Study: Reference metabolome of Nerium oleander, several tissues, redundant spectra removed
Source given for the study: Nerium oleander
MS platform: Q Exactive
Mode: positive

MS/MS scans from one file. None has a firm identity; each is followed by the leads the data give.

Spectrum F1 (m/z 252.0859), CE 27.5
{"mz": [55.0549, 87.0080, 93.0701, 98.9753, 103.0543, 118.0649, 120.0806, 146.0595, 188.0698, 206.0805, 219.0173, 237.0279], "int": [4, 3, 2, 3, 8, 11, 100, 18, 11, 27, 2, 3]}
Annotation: [M+H]+ of C12H13NO5; best candidate, uncertain: n-carboxyacetyl-d-phenylalanine, O=C(O)CC(=O)NC(Cc1ccccc1)C(=O)O. (p = 0.51).
Ranked candidates for C12H13NO5 [M+H]+: n-carboxyacetyl-d-phenylalanine, O=C(O)CC(=O)NC(Cc1ccccc1)C(=O)O 51% | other 49%
Annotated peaks: 206.0805 = C11H12NO3+ (CH2O2 lost) | 188.0698 = C11H10NO2+ (CH2O2 + H2O lost) | 146.0595 = C9H8NO+ | 120.0806 = C8H10N+ | 118.0649 = C8H8N+ | 103.0543 = C8H7+ | 55.0549 = C4H7+

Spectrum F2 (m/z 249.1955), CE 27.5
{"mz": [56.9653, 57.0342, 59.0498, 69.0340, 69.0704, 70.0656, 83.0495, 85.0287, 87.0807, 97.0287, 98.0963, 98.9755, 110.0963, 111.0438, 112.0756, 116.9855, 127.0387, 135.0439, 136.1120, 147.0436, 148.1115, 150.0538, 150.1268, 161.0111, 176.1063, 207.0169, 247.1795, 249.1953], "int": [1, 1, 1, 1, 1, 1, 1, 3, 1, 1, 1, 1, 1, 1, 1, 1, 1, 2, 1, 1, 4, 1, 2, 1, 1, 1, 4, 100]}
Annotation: The ion is C15H25N2O+.

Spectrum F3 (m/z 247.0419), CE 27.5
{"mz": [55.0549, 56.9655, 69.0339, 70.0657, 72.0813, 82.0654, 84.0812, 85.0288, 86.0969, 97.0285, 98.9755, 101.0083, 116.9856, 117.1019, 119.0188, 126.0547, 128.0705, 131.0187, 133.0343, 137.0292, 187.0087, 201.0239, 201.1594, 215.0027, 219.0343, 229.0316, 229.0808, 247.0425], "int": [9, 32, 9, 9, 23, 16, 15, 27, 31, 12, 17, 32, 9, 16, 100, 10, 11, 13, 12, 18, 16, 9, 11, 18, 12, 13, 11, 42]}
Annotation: Neutral losses: H2O to 229.0316. Fragments with one fitting formula: 126.0547 C6H8NO2+, 97.0285 C5H5O2+, 85.0288 C4H5O2+, 69.0339 C4H5O+. No formula scored well. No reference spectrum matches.

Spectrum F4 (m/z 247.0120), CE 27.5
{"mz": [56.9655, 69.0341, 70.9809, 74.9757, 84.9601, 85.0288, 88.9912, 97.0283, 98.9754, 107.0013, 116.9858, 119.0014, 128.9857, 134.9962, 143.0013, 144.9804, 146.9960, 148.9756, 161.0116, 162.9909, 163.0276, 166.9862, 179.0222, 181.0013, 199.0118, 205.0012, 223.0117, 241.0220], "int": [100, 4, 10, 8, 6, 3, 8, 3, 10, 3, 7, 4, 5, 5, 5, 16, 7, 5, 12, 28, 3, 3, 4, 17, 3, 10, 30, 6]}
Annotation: Probably not a sample metabolite as such: calcium adduct ion, CaC7H11O7+. (p = 0.93)

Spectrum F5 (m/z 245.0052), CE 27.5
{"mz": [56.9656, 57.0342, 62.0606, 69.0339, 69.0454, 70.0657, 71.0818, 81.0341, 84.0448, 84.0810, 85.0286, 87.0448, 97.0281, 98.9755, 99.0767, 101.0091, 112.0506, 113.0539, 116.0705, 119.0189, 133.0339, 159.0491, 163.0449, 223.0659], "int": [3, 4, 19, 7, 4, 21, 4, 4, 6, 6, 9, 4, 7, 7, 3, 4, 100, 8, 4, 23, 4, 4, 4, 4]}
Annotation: Fragments with one fitting formula: 112.0506 C4H6N3O+, 85.0286 C4H5O2+. No formula scored well. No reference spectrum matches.

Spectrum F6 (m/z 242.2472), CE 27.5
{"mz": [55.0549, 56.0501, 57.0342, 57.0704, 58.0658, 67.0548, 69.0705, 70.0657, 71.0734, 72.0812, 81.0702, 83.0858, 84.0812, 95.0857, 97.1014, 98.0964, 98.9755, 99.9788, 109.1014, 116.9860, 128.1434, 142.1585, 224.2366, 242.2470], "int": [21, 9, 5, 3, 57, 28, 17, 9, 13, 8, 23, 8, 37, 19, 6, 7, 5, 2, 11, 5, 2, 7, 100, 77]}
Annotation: C15H32NO+; most likely C15H31NO as [M+H]+. No structure assigned. (p = 0.90).
Ranked candidates for C15H31NO [M+H]+: CCCCCCCCCCC=CCC(O)CN (in silico) 13% | other 87%
Annotated peaks: 242.2470 = C15H32NO+ precursor | 224.2366 = C15H30N+ (H2O lost) | 142.1585 = C9H20N+ | 109.1014 = C8H13+ | 98.0964 = C6H12N+ | 97.1014 = C7H13+ | 95.0857 = C7H11+ | 84.0812 = C5H10N+ | 83.0858 = C6H11+ | 81.0702 = C6H9+ | 72.0812 = C4H10N+ | 70.0657 = C4H8N+ | 69.0705 = C5H9+ | 67.0548 = C5H7+ | 58.0658 = C3H8N+ | 57.0342 = C3H5O+ | 56.0501 = C3H6N+ | 55.0549 = C4H7+

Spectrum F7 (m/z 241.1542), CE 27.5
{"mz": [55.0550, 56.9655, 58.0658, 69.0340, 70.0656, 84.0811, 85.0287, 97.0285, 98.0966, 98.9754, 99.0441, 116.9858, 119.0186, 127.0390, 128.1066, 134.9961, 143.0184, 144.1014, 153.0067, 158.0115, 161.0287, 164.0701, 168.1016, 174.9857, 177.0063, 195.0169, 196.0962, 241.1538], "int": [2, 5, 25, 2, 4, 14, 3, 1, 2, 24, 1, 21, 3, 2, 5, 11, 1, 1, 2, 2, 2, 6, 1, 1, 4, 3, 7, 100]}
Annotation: Best ion formula, uncertain: C12H21N2O3+. The call may need more than this one scan.

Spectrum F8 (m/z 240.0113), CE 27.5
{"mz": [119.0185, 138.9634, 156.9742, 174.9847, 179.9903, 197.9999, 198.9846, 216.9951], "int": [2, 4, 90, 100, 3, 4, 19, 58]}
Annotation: Likely inorganic or metal-containing ion. (p = 0.80)

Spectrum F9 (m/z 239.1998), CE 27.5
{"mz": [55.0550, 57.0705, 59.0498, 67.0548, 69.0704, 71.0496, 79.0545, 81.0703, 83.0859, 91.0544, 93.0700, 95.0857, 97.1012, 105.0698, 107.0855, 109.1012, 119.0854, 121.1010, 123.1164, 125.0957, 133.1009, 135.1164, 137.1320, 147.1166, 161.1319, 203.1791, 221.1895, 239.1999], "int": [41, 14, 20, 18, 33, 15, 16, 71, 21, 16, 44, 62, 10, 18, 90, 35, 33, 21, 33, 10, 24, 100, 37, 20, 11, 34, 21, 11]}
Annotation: C15H27O2+; most likely C15H26O2 as [M+H]+. No structure assigned. (p = 0.74).
Annotated peaks: 239.1999 = C15H27O2+ precursor | 221.1895 = C15H25O+ (H2O lost) | 203.1791 = C15H23+ (2 H2O lost) | 161.1319 = C12H17+ (C3H10O2 lost) | 137.1320 = C10H17+ | 135.1164 = C10H15+ | 125.0957 = C8H13O+ | 123.1164 = C9H15+ | 121.1010 = C9H13+ | 119.0854 = C9H11+ | 109.1012 = C8H13+ | 107.0855 = C8H11+ | 105.0698 = C8H9+ | 97.1012 = C7H13+ | 95.0857 = C7H11+ | 93.0700 = C7H9+ | 91.0544 = C7H7+ | 83.0859 = C6H11+ | 81.0703 = C6H9+ | 79.0545 = C6H7+ | 71.0496 = C4H7O+ | 69.0704 = C5H9+ | 67.0548 = C5H7+ | 59.0498 = C3H7O+ | 57.0705 = C4H9+ | 55.0550 = C4H7+

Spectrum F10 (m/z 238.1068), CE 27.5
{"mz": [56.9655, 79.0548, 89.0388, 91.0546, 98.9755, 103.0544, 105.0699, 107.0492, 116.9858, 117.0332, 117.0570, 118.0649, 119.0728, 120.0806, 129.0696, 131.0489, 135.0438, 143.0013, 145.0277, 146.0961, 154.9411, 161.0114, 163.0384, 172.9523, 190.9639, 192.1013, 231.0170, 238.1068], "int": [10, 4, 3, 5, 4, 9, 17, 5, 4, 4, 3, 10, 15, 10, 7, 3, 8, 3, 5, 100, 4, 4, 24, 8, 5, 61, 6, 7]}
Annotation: [M+H]+ of C12H15NO4; a weak lead is 1-carboxyethylphenylalanine, CC(NC(Cc1ccccc1)C(=O)O)C(=O)O or something close to it. Likely class: Carboxylic acids and derivatives. (p = 0.62).
Ranked candidates for C12H15NO4 [M+H]+: 1-carboxyethylphenylalanine, CC(NC(Cc1ccccc1)C(=O)O)C(=O)O 26% | other 74%
Annotated peaks: 238.1068 = C12H16NO4+ precursor | 192.1013 = C11H14NO2+ (CH2O2 lost) | 163.0384 = C9H7O3+ (C3H9NO lost) | 146.0961 = C10H12N+ (C2H4O4 lost) | 145.0277 = C9H5O2+ (C3H11NO2 lost) | 135.0438 = C8H7O2+ | 129.0696 = C10H9+ | 120.0806 = C8H10N+ | 119.0728 = C8H9N+• | 118.0649 = C8H8N+ | 107.0492 = C7H7O+ | 105.0699 = C8H9+ | 103.0544 = C8H7+ | 91.0546 = C7H7+ | 79.0548 = C6H7+

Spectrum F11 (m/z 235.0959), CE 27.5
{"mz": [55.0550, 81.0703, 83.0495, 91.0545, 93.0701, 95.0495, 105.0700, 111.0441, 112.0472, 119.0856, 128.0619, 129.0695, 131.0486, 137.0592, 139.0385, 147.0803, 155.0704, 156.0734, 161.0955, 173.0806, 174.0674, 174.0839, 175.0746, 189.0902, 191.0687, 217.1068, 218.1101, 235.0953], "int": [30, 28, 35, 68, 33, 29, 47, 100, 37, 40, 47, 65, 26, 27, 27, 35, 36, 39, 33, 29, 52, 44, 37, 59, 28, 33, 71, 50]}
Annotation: C13H15O4+; most likely C13H14O4 as [M+H]+. No structure assigned. (p = 0.84).
Annotated peaks: 235.0953 = C13H15O4+ precursor | 189.0902 = C12H13O2+ (CH2O2 lost) | 175.0746 = C11H11O2+ (C2H4O2 lost) | 174.0674 = C11H10O2+• | 161.0955 = C11H13O+ (C2H2O3 lost) | 155.0704 = C8H11O3+ (C5H4O lost) | 147.0803 = C10H11O+ (C3H4O3 lost) | 139.0385 = C7H7O3+ (C6H8O lost) | 137.0592 = C8H9O2+ (C5H6O2 lost) | 131.0486 = C9H7O+ | 129.0695 = C10H9+ | 128.0619 = C10H8+• | 119.0856 = C9H11+ | 111.0441 = C6H7O2+ | 105.0700 = C8H9+ | 95.0495 = C6H7O+ | 93.0701 = C7H9+ | 91.0545 = C7H7+ | 83.0495 = C5H7O+ | 81.0703 = C6H9+ | 55.0550 = C4H7+

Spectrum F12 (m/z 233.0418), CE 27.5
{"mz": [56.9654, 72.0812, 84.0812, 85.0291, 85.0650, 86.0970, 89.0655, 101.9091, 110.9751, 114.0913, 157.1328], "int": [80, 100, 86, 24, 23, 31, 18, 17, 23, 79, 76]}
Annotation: No formula scored well. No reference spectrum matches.

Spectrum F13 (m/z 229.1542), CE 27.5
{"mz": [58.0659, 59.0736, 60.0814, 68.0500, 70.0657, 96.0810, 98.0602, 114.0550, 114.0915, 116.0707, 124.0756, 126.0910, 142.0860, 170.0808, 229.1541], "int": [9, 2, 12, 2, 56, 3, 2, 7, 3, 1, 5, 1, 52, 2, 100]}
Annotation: [M]+ of C11H21N2O3; best candidate, uncertain: Tmap, CC(C(=O)N1CCCC1C(=O)[O-])[N+](C)(C)C. Likely class: Carboxylic acids and derivatives. (p = 0.70).
Ranked candidates for C11H20N2O3 [M]+: Tmap, CC(C(=O)N1CCCC1C(=O)[O-])[N+](C)(C)C 70% | other 30%
Annotated peaks: 229.1541 = C11H21N2O3+ precursor | 142.0860 = C7H12NO2+ (C4H9NO lost) | 124.0756 = C7H10NO+ | 114.0915 = C6H12NO+ | 114.0550 = C5H8NO2+ | 96.0810 = C6H10N+ | 70.0657 = C4H8N+ | 60.0814 = C3H10N+ | 58.0659 = C3H8N+

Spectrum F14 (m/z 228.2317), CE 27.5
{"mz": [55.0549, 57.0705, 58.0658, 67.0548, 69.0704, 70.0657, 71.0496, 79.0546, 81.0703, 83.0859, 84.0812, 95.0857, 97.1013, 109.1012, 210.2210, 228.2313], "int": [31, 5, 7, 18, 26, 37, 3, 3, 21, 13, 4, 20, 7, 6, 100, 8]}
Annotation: C14H30NO+; most likely C14H29NO as [M+H]+. No structure assigned. (p = 0.87).
Annotated peaks: 228.2313 = C14H30NO+ precursor | 210.2210 = C14H28N+ (H2O lost) | 109.1012 = C8H13+ | 97.1013 = C7H13+ | 95.0857 = C7H11+ | 84.0812 = C5H10N+ | 83.0859 = C6H11+ | 81.0703 = C6H9+ | 70.0657 = C4H8N+ | 69.0704 = C5H9+ | 67.0548 = C5H7+ | 58.0658 = C3H8N+ | 57.0705 = C4H9+ | 55.0549 = C4H7+

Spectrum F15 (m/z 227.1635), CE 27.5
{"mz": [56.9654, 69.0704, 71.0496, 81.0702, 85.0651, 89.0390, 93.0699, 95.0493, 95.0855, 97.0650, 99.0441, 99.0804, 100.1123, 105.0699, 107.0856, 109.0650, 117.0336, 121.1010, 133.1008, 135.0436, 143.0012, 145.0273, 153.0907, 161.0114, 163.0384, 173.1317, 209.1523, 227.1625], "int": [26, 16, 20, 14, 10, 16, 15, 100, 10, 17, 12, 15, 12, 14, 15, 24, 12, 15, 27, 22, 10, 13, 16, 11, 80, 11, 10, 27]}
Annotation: C13H23O3+; most likely C13H22O3 as [M+H]+. No structure assigned. (p = 0.88).
Annotated peaks: 227.1625 = C13H23O3+ precursor | 173.1317 = C13H17+ (3 H2O lost) | 153.0907 = C9H13O2+ (C4H10O lost) | 133.1008 = C10H13+ (C3H10O3 lost) | 121.1010 = C9H13+ | 109.0650 = C7H9O+ | 107.0856 = C8H11+ | 105.0699 = C8H9+ | 99.0804 = C6H11O+ | 99.0441 = C5H7O2+ | 97.0650 = C6H9O+ | 95.0855 = C7H11+ | 95.0493 = C6H7O+ | 93.0699 = C7H9+ | 89.0390 = C7H5+ | 85.0651 = C5H9O+ | 81.0702 = C6H9+ | 71.0496 = C4H7O+ | 69.0704 = C5H9+
